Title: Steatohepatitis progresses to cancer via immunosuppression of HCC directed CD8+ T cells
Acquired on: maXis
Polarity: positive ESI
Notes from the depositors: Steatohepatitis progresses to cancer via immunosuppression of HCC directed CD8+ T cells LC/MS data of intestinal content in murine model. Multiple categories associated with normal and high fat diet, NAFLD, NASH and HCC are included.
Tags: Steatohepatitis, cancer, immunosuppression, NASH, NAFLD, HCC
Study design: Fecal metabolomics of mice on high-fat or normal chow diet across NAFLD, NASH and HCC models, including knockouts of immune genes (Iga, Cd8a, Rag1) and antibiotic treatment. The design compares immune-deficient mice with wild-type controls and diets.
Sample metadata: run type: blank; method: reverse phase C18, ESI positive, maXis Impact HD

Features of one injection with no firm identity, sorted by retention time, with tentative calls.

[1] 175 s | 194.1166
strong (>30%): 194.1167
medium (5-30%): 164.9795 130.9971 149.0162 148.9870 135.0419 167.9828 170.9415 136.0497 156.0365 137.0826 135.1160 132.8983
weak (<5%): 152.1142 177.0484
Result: Ion formula probably C11H16NO2+. This scan alone may not settle the call.

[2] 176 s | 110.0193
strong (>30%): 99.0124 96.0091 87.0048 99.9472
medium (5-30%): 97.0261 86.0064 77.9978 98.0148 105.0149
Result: Reads as magnesium adduct ion (MgC2H7O2Na+).

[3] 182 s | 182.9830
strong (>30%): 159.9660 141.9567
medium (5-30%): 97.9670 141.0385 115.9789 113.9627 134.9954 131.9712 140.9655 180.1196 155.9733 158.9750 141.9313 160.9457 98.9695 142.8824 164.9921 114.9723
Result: Reads as inorganic or metal-containing ion. This scan alone may not settle the call.

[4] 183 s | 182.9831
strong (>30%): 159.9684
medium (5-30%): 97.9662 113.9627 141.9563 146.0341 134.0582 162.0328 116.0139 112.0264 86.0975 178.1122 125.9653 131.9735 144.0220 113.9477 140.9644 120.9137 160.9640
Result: Reads as inorganic or metal-containing ion.

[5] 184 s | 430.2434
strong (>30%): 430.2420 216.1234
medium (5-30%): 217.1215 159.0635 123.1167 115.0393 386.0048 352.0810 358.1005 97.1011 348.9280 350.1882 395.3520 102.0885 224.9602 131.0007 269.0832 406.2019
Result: [M+H]+ of C21H35NO8; best candidate, uncertain: COC(=O)CCC(=O)OCCN1C(C)(C)CC(OC(=O)CCC(=O)OC)CC1(C)C. Class: Carboxylic acids and derivatives. This scan alone may not settle the call.
Annotated peaks: m/z 97.1011 C7H13+; m/z 115.0393 C5H7O3+; m/z 123.1167 C9H15+; m/z 159.0635 C7H11O4+; m/z 216.1234 C10H18NO4+; m/z 217.1215 C14H17O2+; m/z 430.2420 C21H36NO8+ precursor
Structure candidates for C21H35NO8 [M+H]+, most likely first: COC(=O)CCC(=O)OCCN1C(C)(C)CC(OC(=O)CCC(=O)OC)CC1(C)C 0.62; other 0.38

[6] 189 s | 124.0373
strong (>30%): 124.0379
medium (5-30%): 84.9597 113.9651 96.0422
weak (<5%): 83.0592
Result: Reads as inorganic or metal-containing ion. This scan alone may not settle the call.

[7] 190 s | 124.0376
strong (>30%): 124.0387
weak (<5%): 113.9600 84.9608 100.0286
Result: Reads as inorganic or metal-containing ion. This scan alone may not settle the call.

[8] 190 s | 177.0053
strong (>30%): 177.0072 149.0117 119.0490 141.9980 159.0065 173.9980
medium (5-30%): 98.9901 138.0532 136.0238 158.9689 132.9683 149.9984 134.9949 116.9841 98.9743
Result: Neutral losses: CO to 149.0117, C2H2O to 134.9949, C2H4O2 to 116.9841. No formula scored well. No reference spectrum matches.

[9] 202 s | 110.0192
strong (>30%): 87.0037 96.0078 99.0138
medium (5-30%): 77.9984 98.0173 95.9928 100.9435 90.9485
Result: Reads as magnesium adduct ion (MgC2H7O2Na+).

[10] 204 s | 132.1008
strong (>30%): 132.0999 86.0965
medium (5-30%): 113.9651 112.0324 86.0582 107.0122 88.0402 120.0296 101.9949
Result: Neutral losses: CH2O2 to 86.0965, C2H6O to 86.0582. Candidate ion formulas, none certain: C6H14NO2+ (score 0.22, explains 39%). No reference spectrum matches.

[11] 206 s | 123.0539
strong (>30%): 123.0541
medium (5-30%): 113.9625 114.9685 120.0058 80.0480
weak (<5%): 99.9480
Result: Ion formula probably C6H7N2O+. This scan alone may not settle the call.

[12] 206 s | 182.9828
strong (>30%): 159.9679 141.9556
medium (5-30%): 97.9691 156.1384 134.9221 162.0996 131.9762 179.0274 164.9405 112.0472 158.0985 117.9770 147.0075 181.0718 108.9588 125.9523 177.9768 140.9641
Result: Reads as inorganic or metal-containing ion. This scan alone may not settle the call.

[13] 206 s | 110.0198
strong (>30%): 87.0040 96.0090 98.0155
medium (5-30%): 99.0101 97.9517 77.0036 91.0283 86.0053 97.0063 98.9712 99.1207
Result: Reads as magnesium adduct ion (MgC2H7O2Na+).

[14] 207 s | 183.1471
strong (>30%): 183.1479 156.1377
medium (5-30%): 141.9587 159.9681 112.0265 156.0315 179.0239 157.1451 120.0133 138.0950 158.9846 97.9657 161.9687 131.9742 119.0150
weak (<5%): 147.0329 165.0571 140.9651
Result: C10H19N2O+; most likely C10H18N2O as [M+H]+. No structure assigned. This scan alone may not settle the call.
Annotated peaks: m/z 156.1377 C9H18NO+; m/z 183.1479 C10H19N2O+ precursor

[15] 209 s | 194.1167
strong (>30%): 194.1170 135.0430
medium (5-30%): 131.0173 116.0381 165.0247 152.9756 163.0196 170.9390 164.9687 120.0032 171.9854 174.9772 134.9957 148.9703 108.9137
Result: Ion formula C11H16NO2+; adduct and structure open. This scan alone may not settle the call.

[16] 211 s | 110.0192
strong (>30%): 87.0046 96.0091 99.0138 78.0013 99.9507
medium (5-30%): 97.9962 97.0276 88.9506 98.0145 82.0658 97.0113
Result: Reads as magnesium adduct ion (MgC2H7O2Na+).

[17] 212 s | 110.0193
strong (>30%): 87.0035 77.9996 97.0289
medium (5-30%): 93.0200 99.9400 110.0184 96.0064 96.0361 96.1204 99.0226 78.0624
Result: Reads as magnesium adduct ion (MgC2H7O2Na+). This scan alone may not settle the call.

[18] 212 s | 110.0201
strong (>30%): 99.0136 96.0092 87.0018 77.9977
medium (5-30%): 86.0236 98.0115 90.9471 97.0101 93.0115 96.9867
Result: Reads as magnesium adduct ion (MgC2H7O2Na+).

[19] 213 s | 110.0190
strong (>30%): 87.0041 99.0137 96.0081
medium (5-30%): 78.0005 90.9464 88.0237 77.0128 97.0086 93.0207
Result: Reads as magnesium adduct ion (MgC2H7O2Na+).

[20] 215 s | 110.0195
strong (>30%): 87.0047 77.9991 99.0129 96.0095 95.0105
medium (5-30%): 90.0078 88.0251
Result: Reads as magnesium adduct ion (MgC2H7O2Na+).

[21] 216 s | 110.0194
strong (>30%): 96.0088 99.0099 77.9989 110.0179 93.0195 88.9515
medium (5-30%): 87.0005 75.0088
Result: Reads as magnesium adduct ion (MgC2H7O2Na+). This scan alone may not settle the call.

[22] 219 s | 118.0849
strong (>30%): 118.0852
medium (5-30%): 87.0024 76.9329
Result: Ion formula probably C5H12NO2+. This scan alone may not settle the call.

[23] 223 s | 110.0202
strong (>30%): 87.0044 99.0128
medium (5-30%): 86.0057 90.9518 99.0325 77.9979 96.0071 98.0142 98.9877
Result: Reads as magnesium adduct ion (MgC2H7O2Na+). This scan alone may not settle the call.

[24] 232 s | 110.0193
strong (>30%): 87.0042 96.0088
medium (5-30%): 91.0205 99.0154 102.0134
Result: Reads as magnesium adduct ion (MgC2H7O2Na+). This scan alone may not settle the call.

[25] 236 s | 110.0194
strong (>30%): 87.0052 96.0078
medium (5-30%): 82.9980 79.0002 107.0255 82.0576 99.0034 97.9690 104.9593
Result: Reads as magnesium adduct ion (MgC2H7O2Na+). This scan alone may not settle the call.
